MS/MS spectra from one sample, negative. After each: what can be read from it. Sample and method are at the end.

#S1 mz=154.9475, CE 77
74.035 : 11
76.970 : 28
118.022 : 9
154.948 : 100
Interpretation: Ion formula probably C2H3O4S2-. Confidence 0.89. The spectrum may be mixed. Retention time: 16.2 min.
Peak assignments: 76.970: CHO2S- | 154.948: C2H3O4S2- precursor

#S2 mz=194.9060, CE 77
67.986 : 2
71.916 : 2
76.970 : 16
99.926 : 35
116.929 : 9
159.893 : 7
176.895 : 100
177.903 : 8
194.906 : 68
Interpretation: Reads as inorganic or metal-containing ion. Confidence 0.80. Retention time: 16.2 min.

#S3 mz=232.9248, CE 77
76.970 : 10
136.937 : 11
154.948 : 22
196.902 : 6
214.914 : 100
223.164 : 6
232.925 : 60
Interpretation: Reads as inorganic or metal-containing ion. Confidence 0.80. Retention time: 16.2 min.

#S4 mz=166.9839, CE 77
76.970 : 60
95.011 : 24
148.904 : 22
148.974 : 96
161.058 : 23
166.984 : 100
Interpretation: Ion formula probably C4H7O3S2-. Confidence 0.52. Retention time: 16.2 min.
Peak assignments: 76.970: CHO2S- | 148.974: C4H5O2S2- | 166.984: C4H7O3S2- precursor
Candidates for C4H8O3S2 [M-H]-, with the chance of each: 2,3-bis(sulfanyl)oxolane-2,4-diol, OC1COC(O)(S)C1S, p=0.10 | not listed, p=0.90

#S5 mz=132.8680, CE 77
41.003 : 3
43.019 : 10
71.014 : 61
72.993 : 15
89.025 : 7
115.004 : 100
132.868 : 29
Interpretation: No annotation. The spectrum may be mixed. Retention time: 16.2 min.

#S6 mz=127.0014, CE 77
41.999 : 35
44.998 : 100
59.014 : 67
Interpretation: Likely salt cluster ion: C3H4O4Na-. Confidence 0.97. Retention time: 16.2 min.

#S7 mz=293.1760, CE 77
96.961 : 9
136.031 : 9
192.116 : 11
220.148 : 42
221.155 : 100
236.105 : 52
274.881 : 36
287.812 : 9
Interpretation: Composition C17H25O4-; not identified further. This scan alone may not settle the call. Confidence 0.98. Retention time: 16.2 min.
Peak assignments: 192.116: C12H16O2-• | 221.155: C14H21O2- | 236.105: C13H16O4-•

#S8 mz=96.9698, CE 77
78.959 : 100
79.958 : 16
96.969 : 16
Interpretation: Composition CH2ClO3-; not identified further. This scan alone may not settle the call. Confidence 0.90. Retention time: 16.2 min.
Peak assignments: 78.959: CClO2- | 96.969: CH2ClO3- precursor
Candidates for CH3ClO3 [M-H]-, with the chance of each: chloromethanetriol, OC(O)(O)Cl, p=0.23 | not listed, p=0.77

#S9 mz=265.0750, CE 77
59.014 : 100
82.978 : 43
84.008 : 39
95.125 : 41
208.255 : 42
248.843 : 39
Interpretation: Ion formula probably C10H17O6S-. This scan alone may not settle the call. Much of the strong signal is not assigned to this ion. Retention time: 16.2 min.

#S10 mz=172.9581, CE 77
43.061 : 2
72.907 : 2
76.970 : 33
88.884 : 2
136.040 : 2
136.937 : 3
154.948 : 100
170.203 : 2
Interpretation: Ion formula probably C2H5O5S2-. This scan alone may not settle the call. Confidence 0.88. Retention time: 16.2 min.
Peak assignments: 76.970: CHO2S- | 154.948: C2H3O4S2-

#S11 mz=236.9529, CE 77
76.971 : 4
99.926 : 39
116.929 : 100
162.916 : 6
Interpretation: Reads as metal adduct ion. Confidence 0.53. Retention time: 16.2 min.

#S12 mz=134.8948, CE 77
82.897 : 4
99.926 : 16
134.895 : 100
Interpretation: Reads as inorganic or metal-containing ion. This scan alone may not settle the call. Confidence 0.78. Retention time: 16.2 min.

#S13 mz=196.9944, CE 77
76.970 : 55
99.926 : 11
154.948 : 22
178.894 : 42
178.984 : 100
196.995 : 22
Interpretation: Reads as inorganic or metal-containing ion. Confidence 0.80. Retention time: 16.2 min.

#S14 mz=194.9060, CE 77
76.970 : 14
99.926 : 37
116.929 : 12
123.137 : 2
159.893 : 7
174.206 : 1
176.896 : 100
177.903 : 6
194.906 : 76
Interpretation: Reads as inorganic or metal-containing ion. Confidence 0.80. Retention time: 16.2 min.

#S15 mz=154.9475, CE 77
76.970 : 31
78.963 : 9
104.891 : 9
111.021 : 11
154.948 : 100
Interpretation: Ion formula probably C2H3O4S2-. Confidence 0.71. The spectrum may be mixed. Retention time: 16.2 min.
Peak assignments: 76.970: CHO2S- | 154.948: C2H3O4S2- precursor

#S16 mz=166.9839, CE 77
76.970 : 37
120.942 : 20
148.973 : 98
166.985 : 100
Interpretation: Reads as inorganic or metal-containing ion. Confidence 0.80. Retention time: 16.3 min.

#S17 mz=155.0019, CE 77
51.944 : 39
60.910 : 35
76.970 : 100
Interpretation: Ion formula probably C3H7O5S-. Confidence 0.90. Retention time: 16.3 min.
Peak assignments: 76.970: CHO2S-
Candidates for C3H8O5S [M-H]-, with the chance of each: methyl 2,2-dihydroxyethanesulfonate, COS(=O)(=O)CC(O)O, p=0.15 | 2-hydroxypropan-2-yl hydrogen sulfate, CC(C)(O)OS(=O)(=O)O, p=0.05 | 2,3-dihydroxypropyl hydrogen sulfite, O=S(O)OCC(O)CO, p=0.03 | not listed, p=0.77

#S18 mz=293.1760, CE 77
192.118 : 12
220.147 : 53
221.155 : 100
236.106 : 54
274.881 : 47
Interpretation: Tentative formulas, best first: C17H25O4- 0.86. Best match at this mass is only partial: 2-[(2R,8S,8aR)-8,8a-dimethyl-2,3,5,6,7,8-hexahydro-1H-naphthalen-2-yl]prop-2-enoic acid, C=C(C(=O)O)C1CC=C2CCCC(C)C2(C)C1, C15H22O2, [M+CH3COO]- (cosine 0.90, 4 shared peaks). Retention time: 16.3 min.

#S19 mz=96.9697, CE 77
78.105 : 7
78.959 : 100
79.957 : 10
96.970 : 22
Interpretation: Composition CH2ClO3-; not identified further. This scan alone may not settle the call. Confidence 0.90. Retention time: 16.3 min.
Peak assignments: 78.959: CClO2- | 96.970: CH2ClO3- precursor
Candidates for CH3ClO3 [M-H]-, with the chance of each: chloromethanetriol, OC(O)(O)Cl, p=0.23 | not listed, p=0.77

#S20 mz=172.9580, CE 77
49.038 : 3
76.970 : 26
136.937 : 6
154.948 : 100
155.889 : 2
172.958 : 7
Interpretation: Ion formula probably C2H5O5S2-. This scan alone may not settle the call. Confidence 0.88. Retention time: 16.3 min.
Peak assignments: 76.970: CHO2S- | 136.937: C2HO3S2- | 154.948: C2H3O4S2- | 172.958: C2H5O5S2- precursor

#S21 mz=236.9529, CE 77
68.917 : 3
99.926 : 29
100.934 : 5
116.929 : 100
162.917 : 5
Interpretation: Reads as metal adduct ion. Confidence 0.53. Retention time: 16.3 min.

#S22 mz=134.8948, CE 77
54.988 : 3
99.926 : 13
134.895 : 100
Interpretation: Reads as inorganic or metal-containing ion. This scan alone may not settle the call. Confidence 0.78. Retention time: 16.3 min.

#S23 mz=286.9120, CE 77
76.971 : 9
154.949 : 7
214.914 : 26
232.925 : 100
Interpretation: Reads as inorganic or metal-containing ion. This scan alone may not settle the call. Confidence 0.78. Retention time: 16.3 min.

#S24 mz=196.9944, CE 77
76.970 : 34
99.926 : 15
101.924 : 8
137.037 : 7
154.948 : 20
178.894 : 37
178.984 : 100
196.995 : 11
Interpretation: Reads as inorganic or metal-containing ion. Confidence 0.80. Retention time: 16.3 min.

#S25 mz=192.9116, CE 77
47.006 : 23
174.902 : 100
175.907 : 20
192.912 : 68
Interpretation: Reads as inorganic or metal-containing ion. This scan alone may not settle the call. Confidence 0.78. Retention time: 16.3 min.

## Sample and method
Organism or sample type: Escherichia coli
Instrument: Thermo Orbitrap Exploris 240
Time: 2 h
Material: bacterial cell pellet
Strain: clinical isolate
Dose: 4x MIC
Sample metadata: timepoint: 2h; treatment: 4MIC CZA - 0MIC TGC
Data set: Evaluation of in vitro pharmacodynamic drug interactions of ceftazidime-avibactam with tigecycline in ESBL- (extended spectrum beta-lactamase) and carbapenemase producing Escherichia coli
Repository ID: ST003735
